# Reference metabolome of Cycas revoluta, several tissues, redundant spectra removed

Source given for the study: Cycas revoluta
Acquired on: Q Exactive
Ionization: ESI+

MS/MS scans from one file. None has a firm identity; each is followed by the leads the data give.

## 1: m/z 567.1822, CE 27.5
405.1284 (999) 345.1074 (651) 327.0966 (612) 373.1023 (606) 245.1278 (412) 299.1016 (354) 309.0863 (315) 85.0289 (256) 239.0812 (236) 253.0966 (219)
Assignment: Mass differences fit C6H10O5 to 405.1284. Small ions: 85.0289 C4H5O2+. Tentative formulas, best first: C25H31N2O13+ (94% of fragment height).

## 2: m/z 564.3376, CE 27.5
349.2368 (999) 107.0857 (689)(C8H11+) 79.0547 (666)(C6H7+) 81.0704 (663)(C6H9+) 67.0549 (574)(C5H7+) 93.0702 (571)(C7H9+) 105.0702 (519)(C8H9+) 91.0546 (496)(C7H7+) 69.0705 (443)(C5H9+) 55.0550 (420)(C4H7+)
Assignment: Ion C27H50NO11+, likely [M+NH4]+ of C27H46O11; structure open.

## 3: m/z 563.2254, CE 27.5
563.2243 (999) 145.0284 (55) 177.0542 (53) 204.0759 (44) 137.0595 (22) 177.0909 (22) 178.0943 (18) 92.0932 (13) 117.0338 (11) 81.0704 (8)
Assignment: Small ions: 81.0704 C6H9+.

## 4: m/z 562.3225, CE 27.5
365.2317 (999)(C21H33O5+) 291.1949 (976)(C18H27O3+) 81.0340 (749)(C5H5O+) 267.1586 (435)(C15H23O4+) 79.0547 (403)(C6H7+) 67.0549 (382)(C5H7+) 81.0704 (372)(C6H9+) 55.0550 (371)(C4H7+) 91.0546 (365)(C7H7+) 69.0705 (325)(C5H9+)
Assignment: Ion C27H48NO11+, likely [M+NH4]+ of C27H44O11; structure open.

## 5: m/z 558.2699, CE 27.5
137.0596 (999)(C8H9O2+) 257.1169 (119)(C16H17O3+) 269.1161 (108) 121.0649 (97)(C8H9O+) 225.0912 (96)(C15H13O2+) 161.0593 (94)(C10H9O2+) 163.0752 (73)(C10H11O2+) 107.0493 (53)(C7H7O+) 91.0548 (51)(C7H7+) 122.0363 (51)
Assignment: Ion formula probably C30H40NO9+.

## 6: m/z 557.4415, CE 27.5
93.0703 (999)(C7H9+) 249.1841 (911) 121.1012 (908)(C9H13+) 503.4078 (837)(C32H55O4+ (loss of 3 H2O)) 81.0703 (755)(C6H9+) 67.0550 (708)(C5H7+) 95.0857 (679)(C7H11+) 79.0548 (549)(C6H7+) 91.0544 (522)(C7H7+) 69.0706 (502)(C5H9+)
Assignment: Ion C32H61O7+, likely [M+H]+ of C32H60O7; structure open.

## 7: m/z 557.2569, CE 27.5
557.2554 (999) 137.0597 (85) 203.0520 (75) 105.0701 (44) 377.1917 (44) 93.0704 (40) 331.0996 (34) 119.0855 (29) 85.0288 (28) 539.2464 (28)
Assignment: Mass differences fit H2O to 539.2464. Small ions: 119.0855 C9H11+, 105.0701 C8H9+, 93.0704 C7H9+, 85.0288 C4H5O2+.

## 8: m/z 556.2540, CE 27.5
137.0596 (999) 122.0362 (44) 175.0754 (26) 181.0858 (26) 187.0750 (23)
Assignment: Tentative formulas, best first: C30H38NO9+ (94% of fragment height).

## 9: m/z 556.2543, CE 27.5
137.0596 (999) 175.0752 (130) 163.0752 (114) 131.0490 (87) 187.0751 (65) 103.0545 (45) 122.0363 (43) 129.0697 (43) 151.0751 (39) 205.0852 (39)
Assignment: Tentative formulas, best first: C30H38NO9+ (94% of fragment height). Under C30H38NO9+: fragment formulas: 187.0751 C12H11O2+, 175.0752 C11H11O2+, 163.0752 C10H11O2+, 137.0596 C8H9O2+, 131.0490 C9H7O+, 129.0697 C10H9+, 103.0545 C8H7+.

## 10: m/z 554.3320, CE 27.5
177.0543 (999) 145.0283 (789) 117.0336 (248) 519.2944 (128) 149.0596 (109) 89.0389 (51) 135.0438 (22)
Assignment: Mass differences fit H2O + NH3 to 519.2944. Tentative formulas, best first: C29H48NO9+ (95% of fragment height). Under C29H48NO9+: fragments: 519.2944 C29H43O8+, 177.0543 C10H9O3+, 149.0596 C9H9O2+, 145.0283 C9H5O2+, 117.0336 C8H5O+, 89.0389 C7H5+.

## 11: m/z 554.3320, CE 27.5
519.2946 (999)(C29H43O8+ (loss of H2O + NH3)) 153.0545 (482)(C8H9O3+) 219.0649 (425)(C12H11O4+) 81.0704 (395)(C6H9+) 69.0705 (339)(C5H9+) 147.0439 (336)(C9H7O2+) 55.0550 (325)(C4H7+) 67.0549 (319)(C5H7+) 91.0546 (286)(C7H7+) 417.2628 (269)(C25H37O5+)
Assignment: Ion formula probably C29H48NO9+.

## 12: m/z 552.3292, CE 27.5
184.0730 (999)(C5H15NO4P+) 86.0969 (470)(C5H12N+) 124.9998 (340)(C2H6O4P+) 60.0815 (89)(C3H10N+) 104.1073 (42)(C5H14NO+) 98.9845 (41)(H4O4P+) 71.0735 (34) 552.3323 (26)(C26H51NO9P+ precursor) 534.3173 (25)
Assignment: Tentatively the lipid PC 18:1;O (C26H50NO9P, [M+H]+).

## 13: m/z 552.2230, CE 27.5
86.9904 (999)(C3H3OS+) 189.0326 (977)(C6H9N2O3S+) 84.0449 (865)(C4H6NO+) 85.0111 (608)(C4H5S+) 86.0064 (578)(C3H4NS+) 112.0217 (555)(C5H6NS+) 143.0273 (504)(C5H7N2OS+) 142.0320 (471)(C6H8NOS+) 116.0164 (413)(C4H6NOS+) 137.0595 (413)(C8H9O2+)
Assignment: Ion formula probably C22H38N3O11S+.

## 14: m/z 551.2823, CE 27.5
551.2818 (999)(C27H44NaO10+ precursor) 389.2278 (29) 259.0789 (16)(C9H16NaO7+) 81.0342 (7)(C5H5O+) 203.0518 (6)(C6H12NaO6+) 91.0544 (5)(C7H7+) 93.0705 (5)(C7H9+)
Assignment: Ion C27H44NaO10+, likely [M+Na]+ of C27H44O10; structure open.
Chance of each structure for C27H44O10 [M+Na]+: 24% CCC=CCC1C(=O)C=CC1CCCCCCCC(=O)OCC(O)COC1OC(CO)C(O)C(O)C1O; 76% other

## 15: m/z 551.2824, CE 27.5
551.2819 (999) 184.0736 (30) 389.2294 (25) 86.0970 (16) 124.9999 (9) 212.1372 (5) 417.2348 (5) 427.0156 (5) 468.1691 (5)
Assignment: Mass differences fit C6H10O5 to 389.2294. Small ions: 86.0970 C5H12N+.

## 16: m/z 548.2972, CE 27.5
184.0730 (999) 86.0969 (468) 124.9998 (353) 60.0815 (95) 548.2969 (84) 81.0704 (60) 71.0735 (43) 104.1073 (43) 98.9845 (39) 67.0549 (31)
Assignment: Tentative formulas, best first: C26H47NO9P+ (89% of fragment height). Top candidate: [M+H]+ of C26H46NO9P. Under C26H47NO9P+: peaks explained: 184.0730 C5H15NO4P+, 124.9998 C2H6O4P+, 104.1073 C5H14NO+, 86.0969 C5H12N+, 81.0704 C6H9+, 60.0815 C3H10N+.

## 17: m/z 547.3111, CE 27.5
367.2473 (999)(C21H35O5+) 95.0495 (626)(C6H7O+) 55.0551 (400)(C4H7+) 79.0548 (370)(C6H7+) 275.2002 (364)(C18H27O2+) 93.0702 (319)(C7H9+) 67.0549 (303)(C5H7+) 107.0858 (296)(C8H11+) 81.0704 (285)(C6H9+) 223.1328 (267)(C13H19O3+)
Assignment: Ion C27H47O11+, likely [M+H]+ of C27H46O11; structure open.

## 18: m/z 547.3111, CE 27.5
367.2473 (999)(C21H35O5+) 95.0495 (626)(C6H7O+) 55.0551 (400)(C4H7+) 79.0548 (370)(C6H7+) 275.2002 (364)(C18H27O2+) 93.0702 (319)(C7H9+) 67.0549 (303)(C5H7+) 107.0858 (296)(C8H11+) 81.0704 (285)(C6H9+) 223.1328 (267)(C13H19O3+)
Assignment: Ion C27H47O11+, likely [M+H]+ of C27H46O11; structure open.

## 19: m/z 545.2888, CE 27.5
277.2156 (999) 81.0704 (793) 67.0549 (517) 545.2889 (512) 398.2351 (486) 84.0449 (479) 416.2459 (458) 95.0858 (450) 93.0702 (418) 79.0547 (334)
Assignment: Mass differences fit C5H7NO3 to 416.2459. Small ions: 95.0858 C7H11+, 93.0702 C7H9+, 84.0449 C4H6NO+, 81.0704 C6H9+, 79.0547 C6H7+, 67.0549 C5H7+. Possible markers: 84.0449 (glutamate or glutamine fragment). Tentative formulas, best first: C26H45N2O8S+ (92% of fragment height).

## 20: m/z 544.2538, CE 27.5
131.0490 (999)(C9H7O+) 163.0750 (852)(C10H11O2+) 137.0595 (801)(C8H9O2+) 103.0545 (359)(C8H7+) 162.0672 (241)(C10H10O2+•) 161.0593 (200)(C10H9O2+) 323.1269 (163)(C20H19O4+) 147.0439 (114)(C9H7O2+) 367.1531 (92)(C22H23O5+) 205.0856 (83)(C12H13O3+)
Assignment: Ion formula probably C29H38NO9+.

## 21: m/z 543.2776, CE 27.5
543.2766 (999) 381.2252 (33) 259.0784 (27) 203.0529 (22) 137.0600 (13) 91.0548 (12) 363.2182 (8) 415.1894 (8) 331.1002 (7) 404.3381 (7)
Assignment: Mass differences fit C6H10O5 to 381.2252. Small ions: 91.0548 C7H7+. Possible markers: 91.0548 (benzyl or tropylium).

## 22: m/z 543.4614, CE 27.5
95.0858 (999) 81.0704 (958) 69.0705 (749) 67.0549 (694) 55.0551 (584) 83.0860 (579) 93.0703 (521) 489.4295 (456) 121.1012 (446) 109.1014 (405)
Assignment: Mass differences fit 3 H2O to 489.4295. Tentative formulas, best first: C32H63O6+ (90% of fragment height). Top candidate: [M+H]+ of C32H62O6. Under C32H63O6+: peaks explained: 489.4295 C32H57O3+, 121.1012 C9H13+, 109.1014 C8H13+, 95.0858 C7H11+, 93.0703 C7H9+, 83.0860 C6H11+, 81.0704 C6H9+, 69.0705 C5H9+, 67.0549 C5H7+, 55.0551 C4H7+.

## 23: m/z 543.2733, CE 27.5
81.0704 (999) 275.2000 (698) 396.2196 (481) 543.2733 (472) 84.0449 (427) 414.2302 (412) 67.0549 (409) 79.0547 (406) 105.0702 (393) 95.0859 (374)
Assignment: Mass differences fit C5H7NO3 to 414.2302. Tentative formulas, best first: C26H43N2O8S+ (96% of fragment height). Under C26H43N2O8S+: peaks explained: 414.2302 C21H36NO5S+, 396.2196 C21H34NO4S+, 275.2000 C18H27O2+, 105.0702 C8H9+, 95.0859 C7H11+, 84.0449 C4H6NO+, 81.0704 C6H9+, 79.0547 C6H7+, 67.0549 C5H7+.

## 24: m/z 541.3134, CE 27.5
541.3126 (999)(C30H46NaO7+ precursor) 249.1093 (180)(C12H18NaO4+) 256.2632 (87) 57.0705 (61)(C4H9+) 295.2269 (61)(C18H31O3+) 95.0858 (56)(C7H11+) 311.2943 (35)(C20H39O2+) 81.0704 (33)(C6H9+) 95.0496 (32)(C6H7O+) 67.0549 (28)(C5H7+)
Assignment: Ion formula probably C30H46NaO7+.

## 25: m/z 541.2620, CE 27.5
541.2609 (999)(C25H42NaO11+ precursor) 379.2079 (42)(C19H32NaO6+) 137.0596 (33)(C8H9O2+) 131.0489 (22)(C9H7O+) 259.0797 (18)(C9H16NaO7+) 203.0525 (17)(C6H12NaO6+) 103.0547 (9)(C8H7+) 161.0598 (8)(C10H9O2+) 165.0903 (8)(C10H13O2+) 523.2511 (8)(C25H40NaO10+ (loss of H2O))
Assignment: Ion formula probably C25H42NaO11+.

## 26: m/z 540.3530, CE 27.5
177.0543 (999)(C10H9O3+) 145.0283 (943)(C9H5O2+) 117.0336 (342)(C8H5O+) 149.0596 (154)(C9H9O2+) 505.3155 (124)(C29H45O7+ (loss of H2O + NH3)) 89.0389 (90)(C7H5+) 135.0439 (34) 134.0360 (25)
Assignment: Ion formula probably C29H50NO8+.

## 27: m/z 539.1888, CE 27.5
539.1880 (999)(C27H32NaO10+ precursor) 175.0362 (196)(C8H8NaO3+) 119.0857 (80)(C9H11+) 175.1479 (67)(C13H19+) 137.0597 (55)(C8H9O2+) 105.0702 (46)(C8H9+) 133.1013 (40)(C10H13+) 145.1012 (39)(C11H13+) 147.1170 (39)(C11H15+) 85.0287 (30)(C4H5O2+)
Assignment: Ion formula probably C27H32NaO10+.

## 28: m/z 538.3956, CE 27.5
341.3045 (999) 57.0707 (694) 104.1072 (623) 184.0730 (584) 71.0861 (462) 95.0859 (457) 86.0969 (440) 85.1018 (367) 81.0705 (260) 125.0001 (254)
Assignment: Small ions: 104.1072 C5H14NO+, 95.0859 C7H11+, 86.0969 C5H12N+, 85.1018 C6H13+, 81.0705 C6H9+, 71.0861 C5H11+. Possible markers: 104.1072 (choline).

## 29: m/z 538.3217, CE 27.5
341.2315 (999)(C19H33O5+) 323.2208 (594) 95.0858 (248)(C7H11+) 67.0549 (203)(C5H7+) 119.0857 (196)(C9H11+) 93.0702 (195)(C7H9+) 165.1271 (191)(C11H17O+) 137.0961 (183)(C9H13O+) 91.0546 (177)(C7H7+) 151.1115 (173)(C10H15O+)
Assignment: Ion C25H48NO11+, likely [M+NH4]+ of C25H44O11; structure open.

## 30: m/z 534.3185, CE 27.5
184.0731 (999)(C5H15NO4P+) 86.0969 (477)(C5H12N+) 124.9998 (336)(C2H6O4P+) 60.0815 (90)(C3H10N+) 534.3191 (59)(C26H49NO8P+ precursor) 104.1074 (49)(C5H14NO+) 71.0735 (35) 98.9845 (35)
Assignment: Likely the lipid PC 18:2 (C26H48NO8P, [M+H]+).

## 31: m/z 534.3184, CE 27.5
104.1072 (999)(C5H14NO+) 184.0730 (917)(C5H15NO4P+) 86.0969 (752)(C5H12N+) 124.9998 (444)(C2H6O4P+) 534.3180 (330)(C26H49NO8P+ precursor) 60.0815 (222)(C3H10N+) 71.0735 (100) 81.0704 (91)(C6H9+) 67.0548 (63)(C5H7+) 93.0701 (53)(C7H9+)
Assignment: Likely the lipid PC 18:2 (C26H48NO8P, [M+H]+).

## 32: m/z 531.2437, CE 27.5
103.0392 (999)(C4H7O3+) 127.0389 (998)(C6H7O3+) 95.0859 (831)(C7H11+) 85.0289 (714)(C4H5O2+) 207.1377 (710)(C13H19O2+) 149.0960 (650)(C10H13O+) 99.0444 (559)(C5H7O2+) 145.0494 (441)(C6H9O4+) 163.0599 (347)(C6H11O5+) 123.0805 (330)(C8H11O+)
Assignment: Ion C25H39O12+, likely [M+H]+ of C25H38O12; structure open.

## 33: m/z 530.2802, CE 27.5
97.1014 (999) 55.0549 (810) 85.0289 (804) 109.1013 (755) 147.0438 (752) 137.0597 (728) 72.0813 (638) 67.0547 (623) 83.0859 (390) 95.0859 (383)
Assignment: Tentative formulas, best first: C22H44NO13+ (93% of fragment height); C35H36N3O2+ (92% of fragment height). Under C22H44NO13+: peaks explained: 147.0438 C9H7O2+, 137.0597 C8H9O2+, 109.1013 C8H13+, 97.1014 C7H13+, 95.0859 C7H11+, 85.0289 C4H5O2+, 83.0859 C6H11+, 67.0547 C5H7+, 55.0549 C4H7+.

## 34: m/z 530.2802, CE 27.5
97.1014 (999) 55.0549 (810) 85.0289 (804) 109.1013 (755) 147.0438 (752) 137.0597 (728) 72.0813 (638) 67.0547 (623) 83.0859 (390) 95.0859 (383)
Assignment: Tentative formulas, best first: C22H44NO13+ (93% of fragment height); C35H36N3O2+ (92% of fragment height). Under C22H44NO13+: fragment formulas: 147.0438 C9H7O2+, 137.0597 C8H9O2+, 109.1013 C8H13+, 97.1014 C7H13+, 95.0859 C7H11+, 85.0289 C4H5O2+, 83.0859 C6H11+, 67.0547 C5H7+, 55.0549 C4H7+.
